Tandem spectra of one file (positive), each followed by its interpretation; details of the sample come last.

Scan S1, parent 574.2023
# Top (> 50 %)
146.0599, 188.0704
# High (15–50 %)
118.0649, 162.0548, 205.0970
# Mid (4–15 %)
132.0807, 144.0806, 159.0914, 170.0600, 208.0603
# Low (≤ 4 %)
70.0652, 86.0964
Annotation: Fragments with one fitting formula: 159.0914 C10H11N2+, 144.0806 C10H10N+, 118.0649 C8H8N+. Formula candidates: C27H32N3O11+, score 0.26. Eluted at 1.0 min.

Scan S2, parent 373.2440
# Top (> 50 %)
86.0963 [C5H12N+], 147.0762 [C5H11N2O3+]
# High (15–50 %)
72.0807 [C4H10N+], 84.0443 [C4H6NO+], 84.0806 [C5H10N+], 130.0497 [C5H8NO3+], 199.1802 [C11H23N2O+ (loss of C6H10N2O4)]
# Mid (4–15 %)
69.0699 [C5H9+], 70.0651 [C4H8N+], 101.0709 [C4H9N2O+], 129.1020 [C6H13N2O+], 144.1018 [C7H14NO2+], 161.1280 [C7H17N2O2+], 227.1754 [C12H23N2O2+ (loss of C5H10N2O3)], 260.1602 [C11H22N3O4+ (loss of C6H11NO)], 355.2629
# Low (≤ 4 %)
185.1645
Annotation: [M+H]+ of C17H32N4O5; a weak lead is Ile-Ile-Gln, CCC(C)C(N)C(=O)NC(C(=O)NC(CCC(N)=O)C(=O)O)C(C)CC or something close to it. Class: Polypeptides. Estimated probability 0.52. Eluted at 1.2 min.
Possible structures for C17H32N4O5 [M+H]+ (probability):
- Ile-Ile-Gln, CCC(C)C(N)C(=O)NC(C(=O)NC(CCC(N)=O)C(=O)O)C(C)CC 0.17
- Ile-Leu-Gln, CCC(C)C(N)C(=O)NC(CC(C)C)C(=O)NC(CCC(N)=O)C(=O)O 0.05
- Leu-Ile-Gln, CCC(C)C(NC(=O)C(N)CC(C)C)C(=O)NC(CCC(N)=O)C(=O)O 0.04
- Leu-Leu-Gln, CC(C)CC(N)C(=O)NC(CC(C)C)C(=O)NC(CCC(N)=O)C(=O)O 0.04
- something else 0.70

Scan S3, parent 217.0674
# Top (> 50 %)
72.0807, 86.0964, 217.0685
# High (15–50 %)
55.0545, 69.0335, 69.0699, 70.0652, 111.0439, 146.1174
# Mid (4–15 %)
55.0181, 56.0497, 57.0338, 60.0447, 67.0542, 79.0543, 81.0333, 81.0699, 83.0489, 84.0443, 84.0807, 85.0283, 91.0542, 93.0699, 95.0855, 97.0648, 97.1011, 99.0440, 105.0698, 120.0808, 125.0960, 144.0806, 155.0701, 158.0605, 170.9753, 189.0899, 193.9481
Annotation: Fragments with one fitting formula: 144.0806 C10H10N+, 105.0698 C8H9+, 93.0699 C7H9+, 91.0542 C7H7+, 81.0333 C5H5O+, 79.0543 C6H7+, 67.0542 C5H7+, 57.0338 C3H5O+, 55.0545 C4H7+, 55.0181 C3H3O+. Eluted at 1.2 min.

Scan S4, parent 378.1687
# Top (> 50 %)
72.0807 [C4H10N+], 150.0582 [C5H12NO2S+]
# High (15–50 %)
56.0497 [C3H6N+], 70.0652 [C4H8N+], 84.0443 [C4H6NO+], 84.0807 [C5H10N+], 86.0963 [C5H12N+], 102.0548 [C4H8NO2+], 104.0528 [C4H10NS+], 133.0317 [C5H9O2S+], 138.0912 [C8H12NO+], 183.1127 [C9H15N2O2+ (loss of C6H13NO4S)], 201.1232 [C9H17N2O3+ (loss of C6H11NO3S)], 229.1179 [C10H17N2O4+ (loss of C5H11NO2S)]
# Mid (4–15 %)
55.0545 [C4H7+], 61.0108 [C2H5S+], 110.0714 [C5H8N3+], 120.0806 [C8H10N+], 129.1022 [C6H13N2O+], 156.1019 [C8H14NO2+], 169.1335 [C9H17N2O+], 211.1073 [C10H15N2O3+ (loss of C5H13NO3S)], 217.1360 [C10H21N2OS+ (loss of C5H7NO5)]
# Low (≤ 4 %)
155.1178, 245.1286, 378.1658 [C15H28N3O6S+ precursor]
Annotation: [M+H]+ of C15H27N3O6S; a weak lead is Glu-Val-Met, CSCCC(NC(=O)C(NC(=O)C(N)CCC(=O)O)C(C)C)C(=O)O or something close to it. Estimated probability 0.61. Eluted at 1.4 min.
Possible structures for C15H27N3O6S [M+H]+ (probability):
- Glu-Val-Met, CSCCC(NC(=O)C(NC(=O)C(N)CCC(=O)O)C(C)C)C(=O)O 0.61
- something else 0.39

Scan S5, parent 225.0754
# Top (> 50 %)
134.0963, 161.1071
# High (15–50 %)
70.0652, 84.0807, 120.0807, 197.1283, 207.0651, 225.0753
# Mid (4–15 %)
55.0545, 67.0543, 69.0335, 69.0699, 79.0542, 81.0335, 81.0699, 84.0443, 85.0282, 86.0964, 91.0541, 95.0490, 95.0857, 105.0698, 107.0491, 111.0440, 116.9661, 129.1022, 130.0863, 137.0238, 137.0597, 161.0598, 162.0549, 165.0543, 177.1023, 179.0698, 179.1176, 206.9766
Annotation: Losses from the precursor: H2O to 207.0651, CH2O2 to 179.0698. Fragments with one fitting formula: 137.0597 C8H9O2+, 120.0807 C8H10N+, 111.0440 C6H7O2+, 107.0491 C7H7O+, 105.0698 C8H9+, 95.0857 C7H11+, 95.0490 C6H7O+, 91.0541 C7H7+, 85.0282 C4H5O2+, 84.0443 C4H6NO+, 81.0699 C6H9+, 81.0335 C5H5O+, 79.0542 C6H7+, 70.0652 C4H8N+, 69.0699 C5H9+, 69.0335 C4H5O+, 67.0543 C5H7+, 55.0545 C4H7+. Possible markers: 120.0807 (phenylalanine immonium), 70.0652 (proline immonium). Eluted at 1.4 min.

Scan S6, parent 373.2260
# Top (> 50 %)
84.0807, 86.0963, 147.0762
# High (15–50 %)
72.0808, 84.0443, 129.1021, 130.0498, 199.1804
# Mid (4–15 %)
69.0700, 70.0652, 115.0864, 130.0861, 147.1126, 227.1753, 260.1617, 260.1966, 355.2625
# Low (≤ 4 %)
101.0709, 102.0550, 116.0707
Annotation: Fragments with one fitting formula: 147.1126 C6H15N2O2+, 147.0762 C5H11N2O3+, 130.0861 C6H12NO2+, 130.0498 C5H8NO3+, 129.1021 C6H13N2O+, 115.0864 C5H11N2O+, 86.0963 C5H12N+, 84.0807 C5H10N+, 84.0443 C4H6NO+, 72.0808 C4H10N+, 70.0652 C4H8N+, 69.0700 C5H9+. Possible markers: 86.0963 (leucine or isoleucine immonium), 84.0807 (lysine or pipecolate immonium), 84.0443 (glutamate or glutamine fragment). Formula candidates: C17H33N4O3S+, score 0.50. Eluted at 1.4 min.

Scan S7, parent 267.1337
# Top (> 50 %)
72.0808 [C4H10N+ (loss of C9H9NO4)], 74.0600 [C3H8NO+ (loss of C10H11NO3)], 120.0807 [C8H10N+ (loss of C5H9NO4)], 136.0756 [C8H10NO+ (loss of C5H9NO3)], 137.0596 [C8H9O2+ (loss of C5H10N2O2)], 179.0701 [C10H11O3+ (loss of C3H8N2O)], 196.0967 [C10H14NO3+ (loss of C3H5NO)]
# High (15–50 %)
56.0497 [C3H6N+], 70.0651 [C4H8N+ (loss of C9H11NO4)], 81.0698 [C6H9+ (loss of C7H10N2O4)], 84.0806 [C5H10N+ (loss of C8H9NO4)], 86.0963 [C5H12N+ (loss of C8H7NO4)], 91.0541 [C7H7+ (loss of C6H12N2O4)], 119.0489 [C8H7O+ (loss of C5H12N2O3)], 166.0859 [C9H12NO2+ (loss of C4H7NO2)], 221.0114, 239.0224, 250.1436, 267.1348 [C13H19N2O4+ precursor]
# Mid (4–15 %)
55.0545 [C4H7+], 57.0700 [C4H9+], 67.0543 [C5H7+], 69.0698 [C5H9+ (loss of C8H10N2O4)], 84.0443 [C4H6NO+ (loss of C9H13NO3)], 89.0596 [C4H9O2+ (loss of C9H10N2O2)], 93.0697 [C7H9+ (loss of C6H10N2O4)], 95.0855 [C7H11+ (loss of C6H8N2O4)], 107.0491 [C7H7O+ (loss of C6H12N2O3)], 110.0712, 129.1019 [C6H13N2O+ (loss of C7H6O3)], 147.0439 [C9H7O2+ (loss of C4H12N2O2)], 175.1189, 207.1130 [C11H15N2O2+ (loss of C2H4O2)], 221.1288 [C12H17N2O2+ (loss of CH2O2)], 249.1229 [C13H17N2O3+ (loss of H2O)], 249.1842
Annotation: [M+H]+ of C13H18N2O4; a weak lead is COC(=O)C(Cc1ccc(O)cc1)NC(=O)C(C)N or something close to it. Class: Carboxylic acids and derivatives. Estimated probability 0.52. Eluted at 1.5 min.
Possible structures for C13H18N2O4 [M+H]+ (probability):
- COC(=O)C(Cc1ccc(O)cc1)NC(=O)C(C)N 0.40
- something else 0.60

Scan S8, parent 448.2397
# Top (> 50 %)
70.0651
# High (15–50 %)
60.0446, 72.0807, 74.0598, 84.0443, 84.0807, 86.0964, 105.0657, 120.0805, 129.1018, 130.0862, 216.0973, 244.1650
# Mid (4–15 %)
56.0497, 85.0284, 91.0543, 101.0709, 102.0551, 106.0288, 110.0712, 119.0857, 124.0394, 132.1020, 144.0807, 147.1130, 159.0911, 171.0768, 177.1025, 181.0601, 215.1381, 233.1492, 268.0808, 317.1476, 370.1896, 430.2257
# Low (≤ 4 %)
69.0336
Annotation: Formula candidates: C18H34N5O8+, score 0.55. Top candidate: [M+H]+ of C18H33N5O8. Assuming C18H34N5O8+: assigned ions: 244.1650 C11H22N3O3+, 233.1492 C10H21N2O4+, 216.0973 C8H14N3O4+, 215.1381 C10H19N2O3+, 181.0601 C8H9N2O3+, 177.1025 C10H13N2O+, 171.0768 C7H11N2O3+, 159.0911 C10H11N2+, 147.1130 C6H15N2O2+, 144.0807 C10H10N+, 132.1020 C6H14NO2+, 130.0862 C6H12NO2+, 129.1018 C6H13N2O+, 124.0394 C6H6NO2+, 120.0805 C8H10N+, 119.0857 C9H11+, 110.0712 C5H8N3+, 106.0288 C6H4NO+, 105.0657 C3H9N2O2+, 102.0551 C4H8NO2+, 101.0709 C4H9N2O+, 91.0543 C7H7+, 86.0964 C5H12N+, 85.0284 C4H5O2+, 84.0807 C5H10N+, 84.0443 C4H6NO+, 74.0598 C3H8NO+, 72.0807 C4H10N+, 70.0651 C4H8N+, 60.0446 C2H6NO+, 56.0497 C3H6N+. Eluted at 1.5 min.

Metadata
Sample origin: Mus musculus
Instrument: Q Exactive
Material: stomach tissue
Method: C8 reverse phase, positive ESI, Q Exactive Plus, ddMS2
Study: Mice GIMap Stomach Positive
MassIVE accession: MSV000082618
